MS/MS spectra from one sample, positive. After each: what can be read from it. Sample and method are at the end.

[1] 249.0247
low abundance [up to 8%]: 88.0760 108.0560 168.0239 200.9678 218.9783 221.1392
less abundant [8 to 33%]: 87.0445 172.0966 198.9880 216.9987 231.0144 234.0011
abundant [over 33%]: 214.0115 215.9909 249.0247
Precursor loses H2O to 231.0144, CH4O to 216.9987. Candidate ion formulas, none certain: C8H9O9+ (score 0.70, explains 66%); C9H13O4S2+ (score 0.27, explains 75%). Under C8H9O9+: main product ions: 231.0144 C8H7O8+, 216.9987 C7H5O8+, 87.0445 C4H7O2+. RT = 189 s

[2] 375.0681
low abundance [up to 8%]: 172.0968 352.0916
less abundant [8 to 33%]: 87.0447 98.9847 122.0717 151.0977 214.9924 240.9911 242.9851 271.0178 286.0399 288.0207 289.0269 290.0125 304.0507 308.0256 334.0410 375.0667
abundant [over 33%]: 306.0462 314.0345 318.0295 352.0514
Fragments with one fitting formula: 172.0968 C8H14NO3+, 151.0977 C7H11N4+, 122.0717 C6H8N3+, 87.0447 C4H7O2+. RT = 189 s

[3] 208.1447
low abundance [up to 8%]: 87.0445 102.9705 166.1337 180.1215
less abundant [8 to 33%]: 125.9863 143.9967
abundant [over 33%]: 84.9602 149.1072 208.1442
Fragments with one fitting formula: 166.1337 C9H16N3+, 149.1072 C9H13N2+. RT = 190 s

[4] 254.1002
low abundance [up to 8%]: 86.0605 90.9771 194.0786 [C8H13NNaO3+ (C2H4O2 lost)] 198.1027
less abundant [8 to 33%]: 181.0758 254.0995 [C10H17NNaO5+ (precursor)]
abundant [over 33%]: 87.0445 [C4H7O2+] 172.0966 [C8H14NO3+ (C2H3NaO2 lost)]
Tentatively 2-[acetyl(2-acetyloxyethyl)amino]ethyl acetate, CC(=O)OCCN(CCOC(C)=O)C(C)=O (C10H17NO5, [M+Na]+). RT = 191 s.
Chance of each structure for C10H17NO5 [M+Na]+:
  2-[acetyl(2-acetyloxyethyl)amino]ethyl acetate, CC(=O)OCCN(CCOC(C)=O)C(C)=O: 68%
  something else: 32%

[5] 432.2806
low abundance [up to 8%]: 87.0446 [C4H7O2+] 131.0703 221.1377 371.2263
less abundant [8 to 33%]: 177.1121 [C8H17O4+ (*CCOCCOCCOCCO)] 415.2534 [C18H39O10+ (NH3 lost)]
abundant [over 33%]: 89.0602 [C4H9O2+ (*CCOCCO)] 133.0859 [C6H13O3+ (*CCOCCOCCO)]
Likely Nonaethylene glycol, OCCOCCOCCOCCOCCOCCOCCOCCOCCO (C18H38O10, [M+NH4]+). Likely class: Organooxygen compounds. RT = 193 s.
Chance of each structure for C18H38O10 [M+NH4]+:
  Nonaethylene glycol, OCCOCCOCCOCCOCCOCCOCCOCCOCCO: 88%
  something else: 12%

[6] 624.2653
low abundance [up to 8%]: 133.0857 333.0536 334.0563 336.0720 624.2589 [C30H42NO13+ (precursor)]
less abundant [8 to 33%]: 89.0602 [C4H9O2+] 193.0493 [C10H9O4+] 237.0757 [C12H13O5+] 281.1016 [C14H17O6+]
abundant [over 33%]: 149.0233 [C8H5O3+] 473.1445
Ion C30H42NO13+, likely [M+NH4]+ of C30H38O13; structure open. RT = 194 s

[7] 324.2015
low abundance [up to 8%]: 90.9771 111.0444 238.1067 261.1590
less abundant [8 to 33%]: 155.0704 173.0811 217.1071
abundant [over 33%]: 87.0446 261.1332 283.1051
Best ion formula, uncertain: C14H30NO7+. RT = 194 s

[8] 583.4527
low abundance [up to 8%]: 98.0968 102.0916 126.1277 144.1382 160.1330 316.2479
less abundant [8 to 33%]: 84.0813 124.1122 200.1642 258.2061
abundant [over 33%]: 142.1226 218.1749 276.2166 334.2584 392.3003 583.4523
Fragments with one fitting formula: 160.1330 C8H18NO2+, 142.1226 C8H16NO+, 124.1122 C8H14N+, 98.0968 C6H12N+, 84.0813 C5H10N+. RT = 194 s

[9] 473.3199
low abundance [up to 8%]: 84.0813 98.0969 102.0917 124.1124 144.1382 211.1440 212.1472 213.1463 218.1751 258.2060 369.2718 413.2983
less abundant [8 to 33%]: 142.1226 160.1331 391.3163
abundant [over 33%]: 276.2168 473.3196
Precursor loses C2H4O2 to 413.2983. Fragments with one fitting formula: 160.1331 C8H18NO2+, 142.1226 C8H16NO+, 84.0813 C5H10N+. RT = 195 s

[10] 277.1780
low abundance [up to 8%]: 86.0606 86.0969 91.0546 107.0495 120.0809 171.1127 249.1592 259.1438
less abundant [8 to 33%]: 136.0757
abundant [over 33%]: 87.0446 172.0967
Fragments with one fitting formula: 87.0446 C4H7O2+. RT = 196 s

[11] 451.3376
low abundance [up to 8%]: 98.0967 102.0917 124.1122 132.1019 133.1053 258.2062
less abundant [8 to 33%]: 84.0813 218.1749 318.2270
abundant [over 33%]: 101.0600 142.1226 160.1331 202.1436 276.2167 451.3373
Candidate ion formulas, none certain: C22H47N2O7+ (score 0.78, explains 96%). Under C22H47N2O7+: main product ions: 318.2270 C16H32NO5+, 276.2167 C14H30NO4+, 218.1749 C11H24NO3+, 202.1436 C10H20NO3+, 160.1331 C8H18NO2+, 142.1226 C8H16NO+, 132.1019 C6H14NO2+, 102.0917 C5H12NO+, 101.0600 C5H9O2+, 84.0813 C5H10N+. RT = 197 s

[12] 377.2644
low abundance [up to 8%]: 84.0813 102.0917 216.0878 313.1066
less abundant [8 to 33%]: 101.0601 [C5H9O2+] 142.1226 [C8H16NO+] 244.1541 [C12H22NO4+] 377.2642 [C18H37N2O6+ (precursor)]
abundant [over 33%]: 160.1331 [C8H18NO2+]
Best ion formula, uncertain: C18H37N2O6+. This ion alone may not settle the call. RT = 197 s

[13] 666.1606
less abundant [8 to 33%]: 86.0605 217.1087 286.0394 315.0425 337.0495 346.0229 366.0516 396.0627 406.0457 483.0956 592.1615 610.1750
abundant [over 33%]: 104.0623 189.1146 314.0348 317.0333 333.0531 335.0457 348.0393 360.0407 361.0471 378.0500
Precursor loses C2H2O3 to 592.1615. Fragments with one fitting formula: 86.0605 C4H8NO+. RT = 198 s

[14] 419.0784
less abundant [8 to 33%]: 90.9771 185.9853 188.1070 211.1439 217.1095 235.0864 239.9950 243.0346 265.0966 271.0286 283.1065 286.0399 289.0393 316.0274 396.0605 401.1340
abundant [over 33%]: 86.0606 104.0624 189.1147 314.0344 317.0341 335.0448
Fragments with one fitting formula: 86.0606 C4H8NO+. Candidate ion formulas, none certain: C14H20N4O7PS+ (score 0.31, explains 92%). RT = 198 s

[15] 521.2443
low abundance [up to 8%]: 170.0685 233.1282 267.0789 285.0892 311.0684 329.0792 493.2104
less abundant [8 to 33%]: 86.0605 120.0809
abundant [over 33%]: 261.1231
The ion at 261.1231 would be the monomer if this is a proton-bound dimer. Fragments with one fitting formula: 120.0809 C8H10N+, 86.0605 C4H8NO+. Possible markers: 120.0809 (phenylalanine immonium). RT = 200 s

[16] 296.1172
less abundant [8 to 33%]: 96.0812 [C6H10N+] 135.0663 [C6H7N4+] 155.0701 165.0229 [C6H5N4S+] 173.0808 179.0384 [C7H7N4S+] 216.0878 [C10H10N5O+ (C2H8OS lost)] 217.1070 231.0702 [C11H11N4S+ (CH7NO2 lost)] 231.1111 [C11H13N5O+•] 232.1189 [C11H14N5O+ (CH4OS lost)] 236.0916 248.0963 [C11H14N5S+ (CH4O2 lost)] 260.0962 [C12H14N5S+ (2 H2O lost)] 261.1332 264.1127 296.1167 [C12H18N5O2S+ (precursor)]
abundant [over 33%]: 194.0494 [C7H8N5S+] 212.0599 [C7H10N5OS+ (C5H8O lost)] 246.0804 [C11H12N5S+ (CH6O2 lost)] 263.0833 [C11H13N5OS+•] 278.1067 [C12H16N5OS+ (H2O lost)]
Best ion formula, uncertain: C12H18N5O2S+. RT = 200 s

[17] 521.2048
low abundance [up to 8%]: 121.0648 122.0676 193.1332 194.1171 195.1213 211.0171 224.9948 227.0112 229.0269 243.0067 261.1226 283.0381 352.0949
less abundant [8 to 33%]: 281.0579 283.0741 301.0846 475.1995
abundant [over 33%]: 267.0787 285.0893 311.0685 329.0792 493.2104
Precursor loses CO to 493.2104, CH2O2 to 475.1995. Fragments with one fitting formula: 121.0648 C8H9O+. RT = 203 s

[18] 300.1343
low abundance [up to 8%]: 113.0712 [C5H9N2O+] 120.0808 146.0600 [C9H8NO+] 150.0787 158.0600 [C10H8NO+] 207.0759 268.1155 272.1390
less abundant [8 to 33%]: 130.0651 [C9H8N+] 139.0866 [C7H11N2O+] 155.0815 [C7H11N2O2+] 157.0759 [C10H9N2+] 167.0815 [C8H11N2O2+] 179.0813 [C9H11N2O2+] 185.0709 [C11H9N2O+] 254.1286 [C15H16N3O+ (CH2O2 lost)]
abundant [over 33%]: 175.0865 [C10H11N2O+] 282.1235 [C16H16N3O2+ (H2O lost)] 300.1340 [C16H18N3O3+ (precursor)]
[M+H]+ of C16H17N3O3; a weak lead is O=C1C2CC3(O)c4ccccc4NC3N2C(=O)C2CCCN12 or something close to it. RT = 204 s.
Chance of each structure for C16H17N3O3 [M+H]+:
  O=C1C2CC3(O)c4ccccc4NC3N2C(=O)C2CCCN12: 52%
  something else: 48%

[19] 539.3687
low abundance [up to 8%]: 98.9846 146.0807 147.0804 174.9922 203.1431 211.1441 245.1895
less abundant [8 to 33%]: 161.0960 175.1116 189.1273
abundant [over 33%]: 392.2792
Candidate ion formulas, none certain: C29H51N2O7+ (score 0.68, explains 85%). Under C29H51N2O7+: fragment formulas: 392.2792 C23H38NO4+, 245.1895 C17H25O+, 189.1273 C13H17O+, 175.1116 C12H15O+, 161.0960 C11H13O+, 147.0804 C10H11O+. RT = 206 s

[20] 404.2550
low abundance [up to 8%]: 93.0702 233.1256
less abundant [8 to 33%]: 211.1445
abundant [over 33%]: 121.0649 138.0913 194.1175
Fragments with one fitting formula: 138.0913 C8H12NO+, 121.0649 C8H9O+. Candidate ion formulas, none certain: C20H39NO5P+ (score 0.17, explains 86%); C22H34N3O4+ (score 0.15, explains 87%). RT = 206 s

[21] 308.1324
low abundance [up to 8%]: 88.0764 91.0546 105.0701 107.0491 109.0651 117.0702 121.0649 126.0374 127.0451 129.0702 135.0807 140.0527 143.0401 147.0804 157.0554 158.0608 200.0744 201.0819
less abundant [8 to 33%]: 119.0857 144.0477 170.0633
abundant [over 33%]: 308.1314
Fragments with one fitting formula: 121.0649 C8H9O+, 119.0857 C9H11+, 91.0546 C7H7+, 88.0764 C4H10NO+. Candidate ion formulas, none certain: C16H22NO3S+ (score 0.42, explains 100%). RT = 206 s

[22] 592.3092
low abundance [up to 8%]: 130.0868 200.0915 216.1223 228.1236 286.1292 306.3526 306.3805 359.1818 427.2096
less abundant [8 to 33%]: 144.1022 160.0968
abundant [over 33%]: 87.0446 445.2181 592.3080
Fragments with one fitting formula: 160.0968 C7H14NO3+, 144.1022 C7H14NO2+, 87.0446 C4H7O2+. RT = 207 s

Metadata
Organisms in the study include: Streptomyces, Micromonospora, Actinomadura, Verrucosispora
Instrument: Q Exactive
Extract: ethyl acetate
Method: Q Exactive, C18, positive mode
Strain: PTE-005
Material: bacterial culture crude extract
Time: 7 days
Medium: medium A1
Study: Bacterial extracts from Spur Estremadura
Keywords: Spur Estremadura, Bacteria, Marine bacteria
